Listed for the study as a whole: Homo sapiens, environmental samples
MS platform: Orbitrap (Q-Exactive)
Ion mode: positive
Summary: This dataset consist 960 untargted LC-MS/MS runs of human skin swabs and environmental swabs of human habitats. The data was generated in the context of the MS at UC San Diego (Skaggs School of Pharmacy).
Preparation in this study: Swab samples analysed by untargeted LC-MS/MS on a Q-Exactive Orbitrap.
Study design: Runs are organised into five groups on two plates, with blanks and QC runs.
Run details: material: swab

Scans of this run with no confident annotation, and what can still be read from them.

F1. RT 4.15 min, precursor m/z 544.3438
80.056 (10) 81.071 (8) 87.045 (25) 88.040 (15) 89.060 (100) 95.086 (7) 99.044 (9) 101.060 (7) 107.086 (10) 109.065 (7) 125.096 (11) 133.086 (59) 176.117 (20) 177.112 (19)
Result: By mass alone: 125.096 C8H13O+, 109.065 C7H9O+, 107.086 C8H11+, 101.060 C5H9O2+, 99.044 C5H7O2+, 95.086 C7H11+, 89.060 C4H9O2+, 88.040 C3H6NO2+, 87.045 C4H7O2+. Often a marker: 89.060 (polyethylene glycol unit); isomers are possible.

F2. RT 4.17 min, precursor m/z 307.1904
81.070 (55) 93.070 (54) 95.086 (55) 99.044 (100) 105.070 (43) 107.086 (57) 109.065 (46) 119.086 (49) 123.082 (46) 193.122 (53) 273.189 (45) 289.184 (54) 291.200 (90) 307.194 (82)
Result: By mass alone: 119.086 C9H11+, 109.065 C7H9O+, 107.086 C8H11+, 105.070 C8H9+, 99.044 C5H7O2+, 95.086 C7H11+, 93.070 C7H9+, 81.070 C6H9+.

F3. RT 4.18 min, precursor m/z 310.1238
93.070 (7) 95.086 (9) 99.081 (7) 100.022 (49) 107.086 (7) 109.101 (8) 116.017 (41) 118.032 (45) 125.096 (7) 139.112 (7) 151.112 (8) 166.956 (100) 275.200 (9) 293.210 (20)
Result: By mass alone: 151.112 C10H15O+, 139.112 C9H15O+, 125.096 C8H13O+, 109.101 C8H13+, 107.086 C8H11+, 99.081 C6H11O+, 95.086 C7H11+, 93.070 C7H9+.

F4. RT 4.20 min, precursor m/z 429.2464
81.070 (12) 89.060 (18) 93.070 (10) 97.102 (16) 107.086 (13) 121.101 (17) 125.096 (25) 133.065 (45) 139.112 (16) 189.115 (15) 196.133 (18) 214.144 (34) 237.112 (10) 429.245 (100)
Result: By mass alone: 139.112 C9H15O+, 125.096 C8H13O+, 121.101 C9H13+, 107.086 C8H11+, 97.102 C7H13+, 93.070 C7H9+, 89.060 C4H9O2+, 81.070 C6H9+. Often a marker: 89.060 (polyethylene glycol unit); isomers are possible.

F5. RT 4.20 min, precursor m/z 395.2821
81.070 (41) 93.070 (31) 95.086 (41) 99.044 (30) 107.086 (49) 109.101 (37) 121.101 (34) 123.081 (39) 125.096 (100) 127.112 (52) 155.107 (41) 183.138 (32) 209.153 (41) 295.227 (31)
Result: By mass alone: 155.107 C9H15O2+, 127.112 C8H15O+, 125.096 C8H13O+, 123.081 C8H11O+, 121.101 C9H13+, 109.101 C8H13+, 107.086 C8H11+, 99.044 C5H7O2+, 95.086 C7H11+, 93.070 C7H9+, 81.070 C6H9+. Formula candidates: C20H43O5S+ (96% of fragment height).

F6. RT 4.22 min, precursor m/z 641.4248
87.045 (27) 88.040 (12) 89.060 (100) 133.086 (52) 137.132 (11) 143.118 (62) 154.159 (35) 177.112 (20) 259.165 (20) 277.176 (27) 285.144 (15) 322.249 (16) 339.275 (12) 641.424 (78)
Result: By mass alone: 154.159 C10H20N+, 143.118 C7H15N2O+, 137.132 C10H17+, 89.060 C4H9O2+, 88.040 C3H6NO2+, 87.045 C4H7O2+. Often a marker: 89.060 (polyethylene glycol unit); isomers are possible.

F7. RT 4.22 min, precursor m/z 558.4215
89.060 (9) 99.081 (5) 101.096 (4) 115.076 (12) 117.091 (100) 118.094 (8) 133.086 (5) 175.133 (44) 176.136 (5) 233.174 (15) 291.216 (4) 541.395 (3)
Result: Tentatively PPG (9), CC(O)COC(C)COC(C)COC(C)COC(C)COC(C)COC(C)COC(C)COC(C)CO (C27H56O10, [M+NH4]+). Likely class: Organooxygen compounds. (p = 0.66).
Ranked candidates for C27H56O10 [M+NH4]+: PPG (9), CC(O)COC(C)COC(C)COC(C)COC(C)COC(C)COC(C)COC(C)COC(C)CO (0.66) | other (0.34)
Annotated peaks: 233.174 C12H25O4+ | 175.133 C9H19O3+ | 117.091 C6H13O2+ | 115.076 C6H11O2+ | 101.096 C6H13O+ | 99.081 C6H11O+ | 89.060 C4H9O2+

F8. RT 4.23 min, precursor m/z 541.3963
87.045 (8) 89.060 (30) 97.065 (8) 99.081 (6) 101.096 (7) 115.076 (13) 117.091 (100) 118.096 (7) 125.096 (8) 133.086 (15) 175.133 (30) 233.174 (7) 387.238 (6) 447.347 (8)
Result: Tentatively PPG (9), CC(O)COC(C)COC(C)COC(C)COC(C)COC(C)COC(C)COC(C)COC(C)CO or a related isomer (C27H56O10, [M+H]+). (p = 0.67).
Ranked candidates for C27H56O10 [M+H]+: PPG (9), CC(O)COC(C)COC(C)COC(C)COC(C)COC(C)COC(C)COC(C)COC(C)CO (0.33) | other (0.67)
Annotated peaks: 233.174 C12H25O4+ | 175.133 C9H19O3+ | 125.096 C8H13O+ | 117.091 C6H13O2+ | 115.076 C6H11O2+ | 101.096 C6H13O+ | 99.081 C6H11O+ | 97.065 C6H9O+ | 89.060 C4H9O2+ | 87.045 C4H7O2+

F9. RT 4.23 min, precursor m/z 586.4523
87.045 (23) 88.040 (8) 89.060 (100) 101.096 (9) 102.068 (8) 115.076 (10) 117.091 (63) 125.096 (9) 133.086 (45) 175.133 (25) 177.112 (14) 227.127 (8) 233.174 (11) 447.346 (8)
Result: C29H64NO10+; most likely C29H60O10 as [M+NH4]+. No structure assigned. Likely class: Organooxygen compounds. A better scan would help confirm this. (p = 0.81).
Ranked candidates for C29H60O10 [M+NH4]+: CCOCC(C)OCC(C)OCC(C)OCC(C)OCC(C)OCC(C)OCC(C)OCC(C)OCC(C)O (0.28) | CCOC(C)COC(C)COC(C)COC(C)COC(C)COC(C)COC(C)COC(C)COC(C)CO (0.22) | other (0.50)
Annotated peaks: 233.174 C12H25O4+ | 227.127 C12H19O4+ | 177.112 C8H17O4+ | 175.133 C9H19O3+ | 125.096 C8H13O+ | 117.091 C6H13O2+ | 115.076 C6H11O2+ | 101.096 C6H13O+ | 89.060 C4H9O2+ | 87.045 C4H7O2+

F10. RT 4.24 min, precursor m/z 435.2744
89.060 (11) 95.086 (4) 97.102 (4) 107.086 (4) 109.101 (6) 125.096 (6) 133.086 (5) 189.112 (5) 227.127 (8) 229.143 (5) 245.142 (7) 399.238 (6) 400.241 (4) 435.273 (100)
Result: By mass alone: 125.096 C8H13O+, 109.101 C8H13+, 107.086 C8H11+, 97.102 C7H13+, 95.086 C7H11+, 89.060 C4H9O2+. Often a marker: 89.060 (polyethylene glycol unit); isomers are possible.

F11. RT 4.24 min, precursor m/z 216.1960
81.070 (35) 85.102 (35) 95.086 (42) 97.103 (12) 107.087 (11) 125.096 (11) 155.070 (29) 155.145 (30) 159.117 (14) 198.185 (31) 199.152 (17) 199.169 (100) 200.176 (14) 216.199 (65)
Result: Precursor loses NH3 to 199.169, H2O to 198.185. Formula candidates: C12H26NO2+ (43% of fragment height). Assuming C12H26NO2+: main product ions: 199.169 C12H23O2+, 198.185 C12H24NO+, 95.086 C7H11+, 85.102 C6H13+, 81.070 C6H9+.

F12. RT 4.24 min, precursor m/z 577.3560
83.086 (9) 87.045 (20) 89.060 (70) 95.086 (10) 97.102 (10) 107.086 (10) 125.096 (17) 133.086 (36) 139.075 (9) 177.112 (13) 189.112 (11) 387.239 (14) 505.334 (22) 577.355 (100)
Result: Best ion formula, uncertain: C40H46N2Na+. This ion alone may not settle the call. Some main peaks are unassigned, so the spectrum may be mixed.

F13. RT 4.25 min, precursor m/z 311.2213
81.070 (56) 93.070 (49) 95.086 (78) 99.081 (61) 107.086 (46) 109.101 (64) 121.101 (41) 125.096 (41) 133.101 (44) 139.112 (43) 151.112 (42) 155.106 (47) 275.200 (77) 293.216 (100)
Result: Composition C18H31O4+; not identified further. (p = 1.00).
Annotated peaks: 275.200 C18H27O2+ | 155.106 C9H15O2+ | 151.112 C10H15O+ | 139.112 C9H15O+ | 125.096 C8H13O+ | 121.101 C9H13+ | 109.101 C8H13+ | 107.086 C8H11+ | 99.081 C6H11O+ | 95.086 C7H11+ | 93.070 C7H9+ | 81.070 C6H9+

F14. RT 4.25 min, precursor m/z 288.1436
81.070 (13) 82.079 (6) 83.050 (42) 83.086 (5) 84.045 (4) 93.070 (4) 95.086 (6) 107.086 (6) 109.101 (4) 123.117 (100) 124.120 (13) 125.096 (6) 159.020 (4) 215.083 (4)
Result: Formula candidates: C13H22NO6+ (76% of fragment height). Assuming C13H22NO6+: peaks explained: 125.096 C8H13O+, 123.117 C9H15+, 107.086 C8H11+, 95.086 C7H11+, 93.070 C7H9+, 83.086 C6H11+, 83.050 C5H7O+, 81.070 C6H9+.

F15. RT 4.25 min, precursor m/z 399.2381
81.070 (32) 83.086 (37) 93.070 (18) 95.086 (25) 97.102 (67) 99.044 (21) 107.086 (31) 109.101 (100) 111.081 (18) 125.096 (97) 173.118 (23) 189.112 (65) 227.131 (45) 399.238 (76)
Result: C21H35O7+; most likely C21H34O7 as [M+H]+. No structure assigned. (p = 0.71).
Annotated peaks: 399.238 precursor | 189.112 C9H17O4+ | 173.118 C9H17O3+ | 125.096 C8H13O+ | 111.081 C7H11O+ | 109.101 C8H13+ | 107.086 C8H11+ | 99.044 C5H7O2+ | 97.102 C7H13+ | 95.086 C7H11+ | 93.070 C7H9+ | 83.086 C6H11+ | 81.070 C6H9+
